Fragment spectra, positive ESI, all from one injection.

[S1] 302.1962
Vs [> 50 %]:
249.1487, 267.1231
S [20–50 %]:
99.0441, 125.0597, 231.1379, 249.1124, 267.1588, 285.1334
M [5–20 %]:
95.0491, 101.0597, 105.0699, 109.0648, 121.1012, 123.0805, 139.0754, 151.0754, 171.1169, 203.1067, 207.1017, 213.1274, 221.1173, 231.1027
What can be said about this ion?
Ion C15H28NO5+, likely [M+NH4]+ of C15H24O5; structure open. RT = 3.9 min.
Peak formulas, by exact mass: 95.0491: C6H7O+; 99.0441: C5H7O2+; 101.0597: C5H9O2+; 105.0699: C8H9+; 109.0648: C7H9O+; 125.0597: C7H9O2+; 139.0754: C8H11O2+; 151.0754: C9H11O2+; 171.1169: C13H15+; 203.1067: C13H15O2+; 207.1017: C12H15O3+; 213.1274: C15H17O+; 221.1173: C13H17O3+; 231.1379: C15H19O2+; 249.1487: C15H21O3+; 267.1588: C15H23O4+

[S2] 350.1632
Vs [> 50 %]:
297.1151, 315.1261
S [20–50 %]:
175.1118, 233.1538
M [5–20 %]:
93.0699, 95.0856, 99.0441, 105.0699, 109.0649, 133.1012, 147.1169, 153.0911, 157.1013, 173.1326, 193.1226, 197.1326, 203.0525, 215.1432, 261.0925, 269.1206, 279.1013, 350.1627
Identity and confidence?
Best ion formula, uncertain: C15H28NO6S+. RT = 4.0 min.
Peak formulas, by exact mass: 93.0699: C7H9+; 95.0856: C7H11+; 99.0441: C5H7O2+; 105.0699: C8H9+; 109.0649: C7H9O+; 147.1169: C11H15+; 153.0911: C9H13O2+; 157.1013: C12H13+; 173.1326: C13H17+; 175.1118: C12H15O+; 193.1226: C12H17O2+; 203.0525: C12H11OS+; 269.1206: C14H21O3S+; 297.1151: C15H21O4S+; 315.1261: C15H23O5S+; 350.1627: precursor

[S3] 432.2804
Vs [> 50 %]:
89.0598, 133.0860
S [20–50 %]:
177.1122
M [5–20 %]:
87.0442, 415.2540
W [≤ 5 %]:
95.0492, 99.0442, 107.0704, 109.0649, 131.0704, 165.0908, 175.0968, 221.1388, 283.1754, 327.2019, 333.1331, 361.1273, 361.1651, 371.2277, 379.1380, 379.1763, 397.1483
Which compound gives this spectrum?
[M+NH4]+ of C18H38O10, probably Nonaethylene glycol, OCCOCCOCCOCCOCCOCCOCCOCCOCCO. Likely class: Organooxygen compounds. RT = 3.9 min.
Chance of each structure for C18H38O10 [M+NH4]+: Nonaethylene glycol, OCCOCCOCCOCCOCCOCCOCCOCCOCCO (88%); other (12%)
Peak formulas, by exact mass: 87.0442: C4H7O2+; 89.0598: C4H9O2+; 177.1122: C8H17O4+; 415.2540: C18H39O10+

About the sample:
Source given for the study: environmental samples
Instrument: Q Exactive
Study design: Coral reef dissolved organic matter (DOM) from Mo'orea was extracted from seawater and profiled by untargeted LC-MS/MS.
Setting: coral reef, Mo'orea
Material: seawater DOM (PPL extract)
Method: Q Exactive LC-MS/MS, PPL extract
Project: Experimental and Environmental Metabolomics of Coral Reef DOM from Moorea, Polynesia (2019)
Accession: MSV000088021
